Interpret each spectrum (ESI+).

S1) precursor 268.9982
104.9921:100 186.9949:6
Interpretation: Likely salt cluster ion: C6H9O6Na4+. Estimated probability 0.97. Retention 8.4 min.

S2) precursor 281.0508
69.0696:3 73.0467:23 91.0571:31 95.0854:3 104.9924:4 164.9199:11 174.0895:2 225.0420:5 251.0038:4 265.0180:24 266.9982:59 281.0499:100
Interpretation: Reads as siloxane background ion. Estimated probability 0.95. Retention 8.4 min.

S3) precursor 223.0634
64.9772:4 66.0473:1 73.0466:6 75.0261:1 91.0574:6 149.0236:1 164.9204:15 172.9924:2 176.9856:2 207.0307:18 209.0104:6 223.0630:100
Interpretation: Reads as siloxane background ion. Estimated probability 0.95. Retention 8.5 min.

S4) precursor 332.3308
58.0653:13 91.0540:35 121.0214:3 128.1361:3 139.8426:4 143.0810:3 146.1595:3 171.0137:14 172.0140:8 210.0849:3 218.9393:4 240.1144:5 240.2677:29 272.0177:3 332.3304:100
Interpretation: Tentatively Benzyl-dimethyl-tetradecylammonium, CCCCCCCCCCCCCC[N+](C)(C)Cc1ccccc1 or a related isomer (C23H42N, [M]+). Class: Benzene and substituted derivatives. Estimated probability 0.60. Retention 8.5 min.
Possible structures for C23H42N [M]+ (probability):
  Benzyl-dimethyl-tetradecylammonium, CCCCCCCCCCCCCC[N+](C)(C)Cc1ccccc1 60%
  none of these 40%
Annotated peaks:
  58.0653 C3H8N+
  91.0540 C7H7+
  240.2677 C16H34N+
  332.3304 C23H42N+ precursor

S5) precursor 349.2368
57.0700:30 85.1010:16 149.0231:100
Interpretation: Tentatively 2-O-(8-methylnonyl) 1-O-propyl benzene-1,2-dicarboxylate, CCCOC(=O)c1ccccc1C(=O)OCCCCCCCC(C)C or a related isomer (C21H32O4, [M+H]+). Class: Benzene and substituted derivatives. Estimated probability 0.52. Retention 8.4 min.
Annotated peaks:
  57.0700 C4H9+
  85.1010 C6H13+
  149.0231 C8H5O3+

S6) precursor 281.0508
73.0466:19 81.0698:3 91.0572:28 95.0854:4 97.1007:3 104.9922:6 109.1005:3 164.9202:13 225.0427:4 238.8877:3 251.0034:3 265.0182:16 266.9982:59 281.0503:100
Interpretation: Reads as siloxane background ion. Estimated probability 0.95. Retention 8.5 min.

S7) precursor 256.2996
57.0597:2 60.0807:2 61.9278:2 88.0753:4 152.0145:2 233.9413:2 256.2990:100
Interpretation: Ion formula probably C17H38N+. Retention 8.5 min.

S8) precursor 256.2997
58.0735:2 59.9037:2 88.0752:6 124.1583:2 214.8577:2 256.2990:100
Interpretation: Ion formula probably C17H38N+. Retention 8.3 min.

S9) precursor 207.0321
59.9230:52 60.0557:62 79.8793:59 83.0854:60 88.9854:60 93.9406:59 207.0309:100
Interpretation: Reads as inorganic or metal-containing ion. Estimated probability 0.65. Retention 8.4 min.

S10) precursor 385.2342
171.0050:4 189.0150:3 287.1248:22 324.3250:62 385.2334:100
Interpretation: Ion C22H34NaO4+, likely [M+Na]+ of C22H34O4; structure open. Retention 8.5 min.

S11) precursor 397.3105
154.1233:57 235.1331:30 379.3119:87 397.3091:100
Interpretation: Ion formula probably C27H41O2+. Another ion of the same compound would help confirm this. Much of the strong signal is not assigned to this ion. Retention 8.4 min.

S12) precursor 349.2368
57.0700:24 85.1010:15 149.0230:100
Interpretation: Tentatively 2-O-(8-methylnonyl) 1-O-propyl benzene-1,2-dicarboxylate, CCCOC(=O)c1ccccc1C(=O)OCCCCCCCC(C)C or a related isomer (C21H32O4, [M+H]+). Class: Benzene and substituted derivatives. Estimated probability 0.52. Retention 8.5 min.
Annotated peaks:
  57.0700 C4H9+
  85.1010 C6H13+
  149.0230 C8H5O3+

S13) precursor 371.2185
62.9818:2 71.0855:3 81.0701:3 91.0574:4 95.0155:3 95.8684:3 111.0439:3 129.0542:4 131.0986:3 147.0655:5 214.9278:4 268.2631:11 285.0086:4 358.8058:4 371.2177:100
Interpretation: The ion is C21H32NaO4+. Another ion of the same compound would help confirm this. Retention 8.4 min.

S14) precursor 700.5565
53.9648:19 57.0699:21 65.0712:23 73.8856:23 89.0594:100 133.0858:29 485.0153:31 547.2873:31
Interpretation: Ion C36H78NO11+, likely [M+NH4]+ of C36H74O11; structure open. Estimated probability 0.72. Retention 8.4 min.
Possible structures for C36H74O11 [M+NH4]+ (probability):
  CCCCCCCCCCCCCCCCOCCOCCOCCOCCOCCOCCOCCOCCOCCOCCO 42%
  CCCCCCCCOCCOCCOCCOCCOCCOCCOCCOCCOCCOCCOCCCCCCCC 4%
  CCCCCCCCCCOCCOCCOCCOCCOCCOCCOCCOCCOCCOCCOCCCCCC 3%
  none of these 51%
Annotated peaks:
  57.0699 C4H9+
  89.0594 C4H9O2+
  133.0858 C6H13O3+

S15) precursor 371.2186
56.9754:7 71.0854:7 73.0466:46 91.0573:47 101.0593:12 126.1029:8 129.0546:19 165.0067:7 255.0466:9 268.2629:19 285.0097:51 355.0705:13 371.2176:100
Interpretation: The ion is C21H32NaO4+. Another ion of the same compound would help confirm this. Much of the strong signal is not assigned to this ion. Retention 8.5 min.

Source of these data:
Sample origin: Homo sapiens
Mass spectrometer: Thermo Q Exactive Orbitrap
Run details: method: reversed phase C18, positive mode; treatment: 13C3 serine tracer; strain: A549; material: lung cancer cells; genotype: wild type; time: 24 hours
Study: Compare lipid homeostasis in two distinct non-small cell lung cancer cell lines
